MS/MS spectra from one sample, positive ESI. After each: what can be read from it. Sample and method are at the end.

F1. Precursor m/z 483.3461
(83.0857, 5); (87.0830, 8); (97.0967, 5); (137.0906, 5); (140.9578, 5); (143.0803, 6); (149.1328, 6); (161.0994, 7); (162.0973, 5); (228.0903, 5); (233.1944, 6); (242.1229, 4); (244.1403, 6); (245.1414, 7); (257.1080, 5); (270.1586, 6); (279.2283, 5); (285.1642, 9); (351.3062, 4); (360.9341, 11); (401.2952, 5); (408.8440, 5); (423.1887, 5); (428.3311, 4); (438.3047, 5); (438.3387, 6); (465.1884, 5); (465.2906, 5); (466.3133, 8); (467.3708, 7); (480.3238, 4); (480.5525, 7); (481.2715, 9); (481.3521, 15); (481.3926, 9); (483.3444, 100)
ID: Tentative composition C31H47O4+. This scan alone may not settle the call. RT = 427 s

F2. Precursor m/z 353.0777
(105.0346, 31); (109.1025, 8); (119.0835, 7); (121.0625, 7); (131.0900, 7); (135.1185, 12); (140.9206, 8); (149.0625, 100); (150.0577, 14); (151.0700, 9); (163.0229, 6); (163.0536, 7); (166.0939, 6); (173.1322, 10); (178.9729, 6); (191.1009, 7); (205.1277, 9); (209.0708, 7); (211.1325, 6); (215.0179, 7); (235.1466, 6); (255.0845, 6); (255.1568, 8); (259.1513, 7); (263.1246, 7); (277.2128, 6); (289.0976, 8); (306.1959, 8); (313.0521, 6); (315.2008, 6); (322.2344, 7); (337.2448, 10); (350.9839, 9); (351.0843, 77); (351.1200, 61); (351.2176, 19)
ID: Fragments with one fitting formula: 173.1322 C13H17+. RT = 318 s

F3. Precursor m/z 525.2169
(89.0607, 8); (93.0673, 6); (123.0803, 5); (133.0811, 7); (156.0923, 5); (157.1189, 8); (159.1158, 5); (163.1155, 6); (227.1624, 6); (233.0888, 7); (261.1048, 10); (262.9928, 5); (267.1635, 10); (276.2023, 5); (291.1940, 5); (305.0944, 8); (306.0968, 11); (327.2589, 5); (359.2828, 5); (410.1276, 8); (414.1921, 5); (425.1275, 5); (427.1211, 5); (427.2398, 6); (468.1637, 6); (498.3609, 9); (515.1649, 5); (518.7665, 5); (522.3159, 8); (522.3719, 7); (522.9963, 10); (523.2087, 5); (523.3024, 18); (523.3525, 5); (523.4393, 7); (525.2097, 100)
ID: Neutral losses: H3PO4 to 427.2398. Fragments with one fitting formula: 123.0803 C8H11O+. RT = 330 s

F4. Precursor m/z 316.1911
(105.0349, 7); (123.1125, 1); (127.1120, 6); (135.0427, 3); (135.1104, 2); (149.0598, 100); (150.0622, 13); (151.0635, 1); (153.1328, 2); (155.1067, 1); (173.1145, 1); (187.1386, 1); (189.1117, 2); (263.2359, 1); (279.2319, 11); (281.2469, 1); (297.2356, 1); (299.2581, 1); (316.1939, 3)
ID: Tentative composition C19H26NO3+. Likely class: Benzodioxoles. This scan alone may not settle the call. RT = 325 s.
Peak formulas, by exact mass: 127.1120 C8H15O+; 149.0598 C9H9O2+; 316.1939 C19H26NO3+ (precursor)

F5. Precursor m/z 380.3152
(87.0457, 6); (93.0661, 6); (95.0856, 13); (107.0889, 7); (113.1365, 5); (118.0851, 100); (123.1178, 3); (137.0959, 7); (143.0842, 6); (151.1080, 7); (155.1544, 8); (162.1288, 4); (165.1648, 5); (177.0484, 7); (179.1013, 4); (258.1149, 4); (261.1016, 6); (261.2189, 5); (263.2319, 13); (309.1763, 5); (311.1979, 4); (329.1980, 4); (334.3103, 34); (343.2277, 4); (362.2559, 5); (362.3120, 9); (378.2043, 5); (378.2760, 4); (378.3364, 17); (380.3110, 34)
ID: Tentatively the lipid FA 18:2 amide of valine (C23H41NO3, [M+H]+). RT = 421 s.
Peak formulas, by exact mass: 95.0856 C7H11+; 118.0851 C5H12NO2+; 137.0959 C9H13O+; 334.3103 C22H40NO+; 380.3110 C23H42NO3+ (precursor)

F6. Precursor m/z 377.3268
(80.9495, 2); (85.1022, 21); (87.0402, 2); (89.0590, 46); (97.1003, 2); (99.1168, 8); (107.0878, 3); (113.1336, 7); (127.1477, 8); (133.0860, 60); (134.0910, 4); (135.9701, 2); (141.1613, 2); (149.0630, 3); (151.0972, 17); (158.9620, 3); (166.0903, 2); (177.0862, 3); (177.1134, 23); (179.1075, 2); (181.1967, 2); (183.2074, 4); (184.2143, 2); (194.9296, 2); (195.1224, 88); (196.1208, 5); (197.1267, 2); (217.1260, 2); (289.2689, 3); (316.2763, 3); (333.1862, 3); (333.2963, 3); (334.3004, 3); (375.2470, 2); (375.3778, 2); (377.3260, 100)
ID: Fragments with one fitting formula: 151.0972 C7H11N4+, 133.0860 C6H13O3+, 127.1477 C9H19+, 99.1168 C7H15+. RT = 401 s

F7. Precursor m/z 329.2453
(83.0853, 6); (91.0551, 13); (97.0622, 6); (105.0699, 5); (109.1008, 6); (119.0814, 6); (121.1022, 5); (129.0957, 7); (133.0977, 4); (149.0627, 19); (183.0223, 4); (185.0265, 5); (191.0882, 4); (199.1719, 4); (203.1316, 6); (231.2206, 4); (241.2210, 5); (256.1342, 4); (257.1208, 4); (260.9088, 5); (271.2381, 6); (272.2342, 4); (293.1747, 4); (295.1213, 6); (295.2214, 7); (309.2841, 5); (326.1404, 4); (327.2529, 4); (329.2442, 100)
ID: Fragments with one fitting formula: 119.0814 C4H11N2O2+, 109.1008 C8H13+, 105.0699 C8H9+, 83.0853 C6H11+. RT = 354 s

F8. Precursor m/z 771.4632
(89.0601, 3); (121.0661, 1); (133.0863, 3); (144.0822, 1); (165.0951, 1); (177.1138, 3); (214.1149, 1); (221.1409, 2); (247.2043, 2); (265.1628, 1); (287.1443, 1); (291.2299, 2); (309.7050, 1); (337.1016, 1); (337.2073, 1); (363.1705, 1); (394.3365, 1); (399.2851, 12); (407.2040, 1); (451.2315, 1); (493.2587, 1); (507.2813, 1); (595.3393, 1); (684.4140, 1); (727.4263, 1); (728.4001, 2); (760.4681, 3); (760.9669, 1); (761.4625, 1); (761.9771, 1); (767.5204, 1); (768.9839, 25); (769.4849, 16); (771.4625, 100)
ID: Fragments with one fitting formula: 133.0863 C6H13O3+, 89.0601 C4H9O2+. RT = 368 s

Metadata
Sample origin: Homo sapiens
Mass spectrometer: maXis
Material: feces
Study: Danone fermentation study
Tags: fecal, fermentation, fermented foods
